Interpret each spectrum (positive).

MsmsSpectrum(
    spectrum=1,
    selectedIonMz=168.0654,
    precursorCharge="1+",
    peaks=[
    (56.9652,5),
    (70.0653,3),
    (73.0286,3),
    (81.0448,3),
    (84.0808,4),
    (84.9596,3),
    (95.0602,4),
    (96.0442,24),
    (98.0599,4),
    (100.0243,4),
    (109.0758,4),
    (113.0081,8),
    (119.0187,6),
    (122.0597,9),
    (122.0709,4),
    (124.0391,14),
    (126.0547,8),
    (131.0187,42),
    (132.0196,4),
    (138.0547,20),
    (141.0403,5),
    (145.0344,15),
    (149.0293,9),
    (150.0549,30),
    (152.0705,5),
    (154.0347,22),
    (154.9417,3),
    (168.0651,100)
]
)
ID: Precursor loses H2O to 150.0549, CH2O to 138.0547, C2H2O to 126.0547, CH2O2 to 122.0597. The ion is C8H10NO3+. A better scan would help confirm this. It comes off at 19 s.

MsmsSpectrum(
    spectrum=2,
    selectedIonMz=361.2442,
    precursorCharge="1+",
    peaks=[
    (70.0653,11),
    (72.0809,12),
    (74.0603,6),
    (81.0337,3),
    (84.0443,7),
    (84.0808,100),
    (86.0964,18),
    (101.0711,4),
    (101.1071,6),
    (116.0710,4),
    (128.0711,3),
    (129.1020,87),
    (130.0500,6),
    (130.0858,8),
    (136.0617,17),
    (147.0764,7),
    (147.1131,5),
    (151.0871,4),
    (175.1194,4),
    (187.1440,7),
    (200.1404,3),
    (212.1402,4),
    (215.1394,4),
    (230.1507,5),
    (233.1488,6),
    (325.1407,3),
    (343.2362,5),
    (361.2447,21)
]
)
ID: Peaks explained: 129.1020 C6H13N2O+, 86.0964 C5H12N+, 84.0808 C5H10N+. [M+H]+ of C16H32N4O5; a weak lead is leucylthreonyllysine, CC(C)CC(N)C(=O)NC(C(=O)NC(CCCCN)C(=O)O)C(C)O or something close to it. Likely class: Polypeptides. It comes off at 24 s.

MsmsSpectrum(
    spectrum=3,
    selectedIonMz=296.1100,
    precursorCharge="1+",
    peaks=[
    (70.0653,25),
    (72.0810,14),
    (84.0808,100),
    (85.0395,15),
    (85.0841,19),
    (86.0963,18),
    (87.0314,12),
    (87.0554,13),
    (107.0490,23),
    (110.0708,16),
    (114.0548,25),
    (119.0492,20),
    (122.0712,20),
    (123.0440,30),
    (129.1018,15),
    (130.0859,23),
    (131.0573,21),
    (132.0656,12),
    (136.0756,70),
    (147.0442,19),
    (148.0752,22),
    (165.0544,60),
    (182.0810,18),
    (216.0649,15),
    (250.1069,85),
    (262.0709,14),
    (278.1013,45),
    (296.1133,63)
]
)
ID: Main product ions: 278.1013 C14H16NO5+, 250.1069 C13H16NO4+, 165.0544 C9H9O3+, 136.0756 C8H10NO+, 123.0440 C7H7O2+, 84.0808 C5H10N+. Likely formula C14H17NO6 ([M+H]+, ion C14H18NO6+). It comes off at 25 s.

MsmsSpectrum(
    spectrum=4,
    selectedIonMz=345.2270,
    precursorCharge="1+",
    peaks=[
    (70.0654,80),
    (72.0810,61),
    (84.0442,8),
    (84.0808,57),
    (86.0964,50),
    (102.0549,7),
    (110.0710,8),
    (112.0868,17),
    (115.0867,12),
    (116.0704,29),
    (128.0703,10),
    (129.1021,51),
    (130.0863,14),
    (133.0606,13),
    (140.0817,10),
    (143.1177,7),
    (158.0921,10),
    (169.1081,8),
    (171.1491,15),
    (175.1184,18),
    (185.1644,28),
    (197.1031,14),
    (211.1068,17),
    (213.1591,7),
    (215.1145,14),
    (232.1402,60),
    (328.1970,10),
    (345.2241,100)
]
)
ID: By mass alone: 84.0808 C5H10N+, 72.0810 C4H10N+, 70.0654 C4H8N+. Possible markers: 84.0808 (lysine or pipecolate immonium), 70.0654 (proline immonium). It comes off at 27 s.

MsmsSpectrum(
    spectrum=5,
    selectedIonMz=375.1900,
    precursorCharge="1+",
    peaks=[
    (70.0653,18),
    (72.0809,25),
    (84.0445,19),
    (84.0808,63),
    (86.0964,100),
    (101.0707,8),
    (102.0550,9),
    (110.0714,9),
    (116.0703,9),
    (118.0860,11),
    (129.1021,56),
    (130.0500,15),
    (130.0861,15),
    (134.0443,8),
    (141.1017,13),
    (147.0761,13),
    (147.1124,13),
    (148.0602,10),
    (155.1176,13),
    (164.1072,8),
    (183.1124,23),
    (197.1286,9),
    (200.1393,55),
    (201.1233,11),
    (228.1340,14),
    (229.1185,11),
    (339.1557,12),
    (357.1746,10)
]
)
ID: By mass alone: 129.1021 C6H13N2O+, 86.0964 C5H12N+, 84.0808 C5H10N+. Possible markers: 86.0964 (leucine or isoleucine immonium), 84.0808 (lysine or pipecolate immonium). Tentative formulas, best first: C20H27N2O5+ 0.14. It comes off at 28 s.

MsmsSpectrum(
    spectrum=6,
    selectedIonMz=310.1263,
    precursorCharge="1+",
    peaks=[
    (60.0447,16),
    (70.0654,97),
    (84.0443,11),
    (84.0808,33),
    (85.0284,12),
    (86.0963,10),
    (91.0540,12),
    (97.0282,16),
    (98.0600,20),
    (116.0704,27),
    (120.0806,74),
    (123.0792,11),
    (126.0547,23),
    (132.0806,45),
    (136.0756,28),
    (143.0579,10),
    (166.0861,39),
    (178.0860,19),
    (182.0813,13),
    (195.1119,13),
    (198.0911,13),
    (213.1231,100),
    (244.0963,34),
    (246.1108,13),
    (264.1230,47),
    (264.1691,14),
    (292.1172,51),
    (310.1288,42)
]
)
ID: Precursor loses CH2O2 + H2O to 246.1108. Tentative composition C15H20NO6+. It comes off at 29 s.

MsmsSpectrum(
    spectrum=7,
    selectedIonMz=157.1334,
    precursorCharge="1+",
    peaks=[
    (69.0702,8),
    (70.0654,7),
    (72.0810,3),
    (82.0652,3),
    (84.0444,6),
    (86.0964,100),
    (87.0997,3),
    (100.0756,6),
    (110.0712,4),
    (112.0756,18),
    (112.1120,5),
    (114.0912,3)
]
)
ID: Precursor loses C2H7N to 112.0756. Fragments: 112.0756 C6H10NO+, 86.0964 C5H12N+, 70.0654 C4H8N+, 69.0702 C5H9+. Likely formula C8H16N2O ([M+H]+, ion C8H17N2O+). It comes off at 31 s.

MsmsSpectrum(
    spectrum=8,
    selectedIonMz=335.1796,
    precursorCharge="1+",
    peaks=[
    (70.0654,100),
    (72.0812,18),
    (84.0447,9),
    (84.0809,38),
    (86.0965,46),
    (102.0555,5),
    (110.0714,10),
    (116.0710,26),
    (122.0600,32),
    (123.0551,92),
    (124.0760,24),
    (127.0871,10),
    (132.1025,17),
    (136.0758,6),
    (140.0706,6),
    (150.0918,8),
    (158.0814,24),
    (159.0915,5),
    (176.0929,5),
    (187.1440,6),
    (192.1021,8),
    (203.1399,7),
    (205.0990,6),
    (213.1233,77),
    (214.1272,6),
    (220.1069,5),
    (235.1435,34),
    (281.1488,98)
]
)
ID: Precursor loses 3 H2O to 281.1488. By mass alone: 123.0551 C6H7N2O+, 86.0965 C5H12N+, 70.0654 C4H8N+. Possible markers: 86.0965 (leucine or isoleucine immonium), 70.0654 (proline immonium). Tentative formulas, best first: C14H27N2O7+ 0.14. It comes off at 37 s.

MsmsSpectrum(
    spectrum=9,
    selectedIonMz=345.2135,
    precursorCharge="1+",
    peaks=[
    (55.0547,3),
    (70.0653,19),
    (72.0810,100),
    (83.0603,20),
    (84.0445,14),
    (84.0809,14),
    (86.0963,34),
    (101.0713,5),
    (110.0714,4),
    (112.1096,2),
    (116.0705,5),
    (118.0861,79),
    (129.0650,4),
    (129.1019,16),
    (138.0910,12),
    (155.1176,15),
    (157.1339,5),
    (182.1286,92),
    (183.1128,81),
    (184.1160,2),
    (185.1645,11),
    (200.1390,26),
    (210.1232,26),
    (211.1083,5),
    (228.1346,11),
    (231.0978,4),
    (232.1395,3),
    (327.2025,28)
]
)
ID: Precursor loses H2O to 327.2025. Fragment formulas: 327.2025 C15H27N4O4+, 183.1128 C9H15N2O2+, 182.1286 C9H16N3O+, 118.0861 C5H12NO2+, 86.0963 C5H12N+, 72.0810 C4H10N+. [M+H]+ of C15H28N4O5; a weak lead is Gln-Val-Val, CC(C)C(NC(=O)C(NC(=O)C(N)CCC(N)=O)C(C)C)C(=O)O or something close to it. Likely class: Polypeptides. It comes off at 42 s.
Structure candidates for C15H28N4O5 [M+H]+, most likely first: Gln-Val-Val, CC(C)C(NC(=O)C(NC(=O)C(N)CCC(N)=O)C(C)C)C(=O)O 0.39; other 0.61

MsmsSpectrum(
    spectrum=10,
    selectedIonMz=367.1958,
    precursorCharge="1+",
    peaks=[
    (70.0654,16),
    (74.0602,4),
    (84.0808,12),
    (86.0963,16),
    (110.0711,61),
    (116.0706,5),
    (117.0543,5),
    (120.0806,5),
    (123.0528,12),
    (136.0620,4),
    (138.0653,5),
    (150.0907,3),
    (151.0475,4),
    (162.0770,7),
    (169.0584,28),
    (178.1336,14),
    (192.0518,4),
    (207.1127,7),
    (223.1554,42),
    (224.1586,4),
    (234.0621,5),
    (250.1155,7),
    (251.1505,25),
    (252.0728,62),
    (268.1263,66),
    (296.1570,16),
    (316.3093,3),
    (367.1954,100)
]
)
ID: Likely formula C15H28N4O5 ([M+Na]+, ion C15H28N4NaO5+). This ion alone may not settle the call. It comes off at 42 s.

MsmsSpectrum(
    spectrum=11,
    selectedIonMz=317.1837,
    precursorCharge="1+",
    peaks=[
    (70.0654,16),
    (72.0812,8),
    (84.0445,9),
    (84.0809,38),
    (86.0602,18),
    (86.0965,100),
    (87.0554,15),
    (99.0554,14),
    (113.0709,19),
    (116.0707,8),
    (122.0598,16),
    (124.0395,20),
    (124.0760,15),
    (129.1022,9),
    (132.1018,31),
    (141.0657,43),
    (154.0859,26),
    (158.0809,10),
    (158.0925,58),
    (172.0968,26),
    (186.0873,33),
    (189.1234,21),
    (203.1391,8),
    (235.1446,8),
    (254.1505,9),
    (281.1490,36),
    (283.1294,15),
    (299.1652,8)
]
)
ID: By mass alone: 141.0657 C6H9N2O2+, 86.0965 C5H12N+, 84.0809 C5H10N+. Possible markers: 86.0965 (leucine or isoleucine immonium), 84.0809 (lysine or pipecolate immonium). It comes off at 43 s.

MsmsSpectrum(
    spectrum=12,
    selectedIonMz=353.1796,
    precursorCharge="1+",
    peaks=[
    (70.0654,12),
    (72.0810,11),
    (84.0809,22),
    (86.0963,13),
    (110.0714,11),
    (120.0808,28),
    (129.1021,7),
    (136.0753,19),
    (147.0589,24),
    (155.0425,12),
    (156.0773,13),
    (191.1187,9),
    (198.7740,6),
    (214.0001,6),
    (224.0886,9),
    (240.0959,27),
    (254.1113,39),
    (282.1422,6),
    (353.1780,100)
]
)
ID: Likely formula C14H26N4O5 ([M+Na]+, ion C14H26N4NaO5+). This ion alone may not settle the call. It comes off at 44 s.

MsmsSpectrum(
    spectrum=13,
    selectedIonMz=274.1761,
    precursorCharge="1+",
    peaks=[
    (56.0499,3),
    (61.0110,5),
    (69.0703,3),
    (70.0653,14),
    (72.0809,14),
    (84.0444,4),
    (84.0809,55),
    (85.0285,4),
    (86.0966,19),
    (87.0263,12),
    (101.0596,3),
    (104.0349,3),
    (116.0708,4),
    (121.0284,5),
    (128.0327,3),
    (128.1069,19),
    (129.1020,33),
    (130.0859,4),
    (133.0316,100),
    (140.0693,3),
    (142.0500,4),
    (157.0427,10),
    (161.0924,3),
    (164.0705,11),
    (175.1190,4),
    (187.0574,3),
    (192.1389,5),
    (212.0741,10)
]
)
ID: By mass alone: 129.1020 C6H13N2O+, 86.0966 C5H12N+, 84.0809 C5H10N+. Possible markers: 86.0966 (leucine or isoleucine immonium), 84.0809 (lysine or pipecolate immonium). It comes off at 45 s.

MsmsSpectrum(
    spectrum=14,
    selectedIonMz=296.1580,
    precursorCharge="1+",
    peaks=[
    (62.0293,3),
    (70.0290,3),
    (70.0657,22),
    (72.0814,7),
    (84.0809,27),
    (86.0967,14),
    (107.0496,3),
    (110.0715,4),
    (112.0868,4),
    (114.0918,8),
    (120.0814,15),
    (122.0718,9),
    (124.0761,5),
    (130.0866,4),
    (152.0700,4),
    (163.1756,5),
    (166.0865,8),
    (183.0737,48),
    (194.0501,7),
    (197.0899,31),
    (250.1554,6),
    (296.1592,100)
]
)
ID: Tentative composition C12H23N3NaO4+. This ion alone may not settle the call. It comes off at 47 s.

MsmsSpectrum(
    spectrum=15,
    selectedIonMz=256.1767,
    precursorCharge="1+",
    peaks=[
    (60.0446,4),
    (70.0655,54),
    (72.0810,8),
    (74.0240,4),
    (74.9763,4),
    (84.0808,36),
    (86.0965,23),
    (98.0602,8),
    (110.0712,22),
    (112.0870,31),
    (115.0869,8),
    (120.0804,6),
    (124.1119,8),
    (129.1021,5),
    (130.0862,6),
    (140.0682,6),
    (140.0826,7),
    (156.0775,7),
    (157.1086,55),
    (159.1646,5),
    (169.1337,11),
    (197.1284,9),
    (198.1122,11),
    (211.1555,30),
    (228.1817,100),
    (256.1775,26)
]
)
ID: Precursor loses CO to 228.1817, CH3NO to 211.1555. Tentative composition C11H22N5O2+. Likely class: Carboxylic acids and derivatives. It comes off at 48 s.

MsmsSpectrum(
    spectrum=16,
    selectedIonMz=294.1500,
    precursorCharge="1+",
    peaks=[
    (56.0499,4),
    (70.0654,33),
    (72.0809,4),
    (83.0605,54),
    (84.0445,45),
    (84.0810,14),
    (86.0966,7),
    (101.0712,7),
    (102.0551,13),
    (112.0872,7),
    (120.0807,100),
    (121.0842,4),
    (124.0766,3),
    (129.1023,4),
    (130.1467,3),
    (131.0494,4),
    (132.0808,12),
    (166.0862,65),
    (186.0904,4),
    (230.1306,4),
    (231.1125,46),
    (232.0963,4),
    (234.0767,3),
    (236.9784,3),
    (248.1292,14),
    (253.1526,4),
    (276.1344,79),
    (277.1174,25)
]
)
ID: By mass alone: 120.0807 C8H10N+, 84.0445 C4H6NO+, 83.0605 C4H7N2+. Possible markers: 120.0807 (phenylalanine immonium), 84.0445 (glutamate or glutamine fragment). It comes off at 50 s.

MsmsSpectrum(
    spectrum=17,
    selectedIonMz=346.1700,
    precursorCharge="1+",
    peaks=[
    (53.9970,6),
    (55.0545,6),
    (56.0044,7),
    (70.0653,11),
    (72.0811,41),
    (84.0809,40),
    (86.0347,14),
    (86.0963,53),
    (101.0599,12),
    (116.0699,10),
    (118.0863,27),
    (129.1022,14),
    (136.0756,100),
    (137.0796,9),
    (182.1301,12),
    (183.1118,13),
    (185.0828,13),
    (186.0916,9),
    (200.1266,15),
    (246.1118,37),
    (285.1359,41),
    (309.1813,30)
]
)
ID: By mass alone: 136.0756 C8H10NO+, 86.0963 C5H12N+, 72.0811 C4H10N+. Possible markers: 136.0756 (tyrosine immonium), 86.0963 (leucine or isoleucine immonium). It comes off at 51 s.

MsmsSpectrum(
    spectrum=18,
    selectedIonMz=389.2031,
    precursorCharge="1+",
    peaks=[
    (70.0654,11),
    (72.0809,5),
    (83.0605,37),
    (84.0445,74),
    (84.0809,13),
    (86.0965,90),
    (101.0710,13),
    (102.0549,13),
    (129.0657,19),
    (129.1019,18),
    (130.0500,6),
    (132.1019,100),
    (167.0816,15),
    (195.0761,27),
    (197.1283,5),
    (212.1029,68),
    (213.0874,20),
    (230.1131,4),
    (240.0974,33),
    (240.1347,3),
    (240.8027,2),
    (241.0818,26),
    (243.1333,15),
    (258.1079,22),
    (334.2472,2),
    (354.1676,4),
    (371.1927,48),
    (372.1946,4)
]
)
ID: Precursor loses H2O to 371.1927. Fragment formulas: 132.1019 C6H14NO2+, 86.0965 C5H12N+, 84.0445 C4H6NO+. [M+H]+ of C16H28N4O7; a weak lead is Gln-Glu-Leu, CC(C)CC(NC(=O)C(CCC(=O)O)NC(=O)C(N)CCC(N)=O)C(=O)O or something close to it. It comes off at 52 s.
Structure candidates for C16H28N4O7 [M+H]+, most likely first: Gln-Glu-Leu, CC(C)CC(NC(=O)C(CCC(=O)O)NC(=O)C(N)CCC(N)=O)C(=O)O 0.34; Gln-Glu-Ile, CCC(C)C(NC(=O)C(CCC(=O)O)NC(=O)C(N)CCC(N)=O)C(=O)O 0.09; Glu-Gln-Leu, CC(C)CC(NC(=O)C(CCC(N)=O)NC(=O)C(N)CCC(=O)O)C(=O)O 0.08; other 0.49

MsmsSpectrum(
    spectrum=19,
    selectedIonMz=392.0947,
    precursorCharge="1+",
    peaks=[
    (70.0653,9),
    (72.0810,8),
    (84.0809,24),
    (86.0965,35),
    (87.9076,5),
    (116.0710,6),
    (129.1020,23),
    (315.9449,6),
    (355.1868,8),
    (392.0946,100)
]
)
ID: Likely formula C16H19NO9 ([M+Na]+, ion C16H19NNaO9+). This ion alone may not settle the call. It comes off at 55 s.

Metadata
Source: Mus musculus
Instrument: Q Exactive
Study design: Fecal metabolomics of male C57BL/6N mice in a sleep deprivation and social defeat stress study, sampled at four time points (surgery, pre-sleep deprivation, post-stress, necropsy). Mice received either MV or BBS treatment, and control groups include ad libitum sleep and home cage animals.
Run details: strain: C57BL/6N; material: stool; method: C18 reverse phase, positive mode, Q Exactive; extract: methanol-water (1:1); sleep: sleep deprivation; treatment: MV; time: necropsy; latitude and longitude as deposited: 42.06 N, 87.67 W
Data set: ONR Primary - Stool
MassIVE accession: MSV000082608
